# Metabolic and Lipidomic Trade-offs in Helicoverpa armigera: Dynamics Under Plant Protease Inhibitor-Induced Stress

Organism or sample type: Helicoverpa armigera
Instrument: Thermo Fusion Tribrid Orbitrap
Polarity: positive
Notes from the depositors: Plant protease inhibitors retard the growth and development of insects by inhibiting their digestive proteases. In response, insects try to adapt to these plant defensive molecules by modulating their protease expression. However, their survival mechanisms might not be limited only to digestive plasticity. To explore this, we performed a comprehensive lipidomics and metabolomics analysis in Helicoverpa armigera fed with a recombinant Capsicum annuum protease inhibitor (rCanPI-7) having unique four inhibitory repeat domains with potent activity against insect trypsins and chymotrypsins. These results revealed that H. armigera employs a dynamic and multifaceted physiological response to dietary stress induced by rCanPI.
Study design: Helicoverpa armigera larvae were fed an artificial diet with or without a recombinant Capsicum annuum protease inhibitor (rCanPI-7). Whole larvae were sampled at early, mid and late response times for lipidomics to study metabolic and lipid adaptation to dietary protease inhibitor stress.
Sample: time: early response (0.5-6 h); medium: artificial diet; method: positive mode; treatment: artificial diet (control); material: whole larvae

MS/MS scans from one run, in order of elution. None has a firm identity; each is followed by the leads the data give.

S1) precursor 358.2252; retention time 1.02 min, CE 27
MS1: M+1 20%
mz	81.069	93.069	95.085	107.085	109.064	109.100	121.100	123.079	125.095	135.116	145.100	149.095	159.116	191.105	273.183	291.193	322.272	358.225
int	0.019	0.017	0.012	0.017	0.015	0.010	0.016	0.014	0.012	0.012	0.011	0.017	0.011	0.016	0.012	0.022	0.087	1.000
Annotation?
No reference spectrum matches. No formula scored well. Low-mass fragments fit 149.095 C10H13O+, 121.100 C9H13+, 107.085 C8H11+, 93.069 C7H9+, 81.069 C6H9+.

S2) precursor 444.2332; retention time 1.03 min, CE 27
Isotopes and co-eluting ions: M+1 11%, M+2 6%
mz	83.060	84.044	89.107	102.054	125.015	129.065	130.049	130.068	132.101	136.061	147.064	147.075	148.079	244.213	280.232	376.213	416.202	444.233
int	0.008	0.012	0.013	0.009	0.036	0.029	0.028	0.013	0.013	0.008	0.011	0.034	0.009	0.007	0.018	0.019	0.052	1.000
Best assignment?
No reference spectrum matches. No formula scored well. Low-mass fragments fit 147.075 C5H11N2O3+, 132.101 C6H14NO2+, 130.049 C5H8NO3+, 129.065 C5H9N2O2+, 89.107 C4H13N2+.

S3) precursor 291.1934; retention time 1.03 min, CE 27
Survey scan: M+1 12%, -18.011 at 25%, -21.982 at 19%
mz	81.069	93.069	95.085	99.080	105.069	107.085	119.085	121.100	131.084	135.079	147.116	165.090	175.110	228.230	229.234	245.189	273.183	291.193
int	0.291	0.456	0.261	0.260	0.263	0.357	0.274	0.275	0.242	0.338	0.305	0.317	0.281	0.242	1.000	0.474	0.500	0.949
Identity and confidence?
Best ion formula, uncertain: C18H27O3+.

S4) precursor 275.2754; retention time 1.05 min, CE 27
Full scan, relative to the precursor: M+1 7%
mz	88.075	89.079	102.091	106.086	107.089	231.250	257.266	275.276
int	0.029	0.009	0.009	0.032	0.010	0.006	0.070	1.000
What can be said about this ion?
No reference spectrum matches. No formula scored well.

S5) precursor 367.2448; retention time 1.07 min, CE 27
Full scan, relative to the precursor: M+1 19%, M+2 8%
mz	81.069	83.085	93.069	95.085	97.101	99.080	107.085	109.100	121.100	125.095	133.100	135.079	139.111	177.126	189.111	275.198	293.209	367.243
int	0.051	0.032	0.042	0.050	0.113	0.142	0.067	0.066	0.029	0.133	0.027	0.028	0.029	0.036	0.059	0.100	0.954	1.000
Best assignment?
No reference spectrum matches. Tentative formulas, best first: C19H36NaO5+ (100% of fragment height). Low-mass fragments fit 125.095 C8H13O+, 109.100 C8H13+, 107.085 C8H11+, 99.080 C6H11O+, 97.101 C7H13+.

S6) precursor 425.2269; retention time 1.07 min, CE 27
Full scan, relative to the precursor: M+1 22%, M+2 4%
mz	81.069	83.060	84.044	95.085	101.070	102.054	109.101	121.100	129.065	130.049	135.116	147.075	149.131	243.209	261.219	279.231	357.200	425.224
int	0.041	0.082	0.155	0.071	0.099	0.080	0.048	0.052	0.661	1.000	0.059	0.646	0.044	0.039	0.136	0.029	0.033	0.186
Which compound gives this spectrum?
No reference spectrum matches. Tentative formulas, best first: C21H33N2O7+ (98% of fragment height). Low-mass fragments fit 147.075 C5H11N2O3+, 130.049 C5H8NO3+, 129.065 C5H9N2O2+, 101.070 C4H9N2O+, 84.044 C4H6NO+. Possible markers: 84.044 (glutamate or glutamine fragment).

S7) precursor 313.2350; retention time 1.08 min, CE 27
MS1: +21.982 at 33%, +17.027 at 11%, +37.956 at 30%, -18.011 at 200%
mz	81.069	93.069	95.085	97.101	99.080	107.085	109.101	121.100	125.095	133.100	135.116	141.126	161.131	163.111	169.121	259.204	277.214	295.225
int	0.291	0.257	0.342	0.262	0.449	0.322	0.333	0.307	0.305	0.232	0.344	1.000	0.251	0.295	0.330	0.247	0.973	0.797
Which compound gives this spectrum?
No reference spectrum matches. No formula scored well. Low-mass fragments fit 141.126 C9H17O+, 135.116 C10H15+, 109.101 C8H13+, 99.080 C6H11O+, 95.085 C7H11+.

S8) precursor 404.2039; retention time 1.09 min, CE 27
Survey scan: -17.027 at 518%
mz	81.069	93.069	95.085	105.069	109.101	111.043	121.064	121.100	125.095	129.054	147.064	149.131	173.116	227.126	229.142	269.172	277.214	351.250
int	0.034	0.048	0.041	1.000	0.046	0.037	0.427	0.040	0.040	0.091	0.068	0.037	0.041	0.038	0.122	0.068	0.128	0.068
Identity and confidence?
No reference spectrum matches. Tentative formulas, best first: C20H31NNaO6+ (96% of fragment height). Low-mass fragments fit 147.064 C6H11O4+, 129.054 C6H9O3+, 121.064 C8H9O+, 105.069 C8H9+.
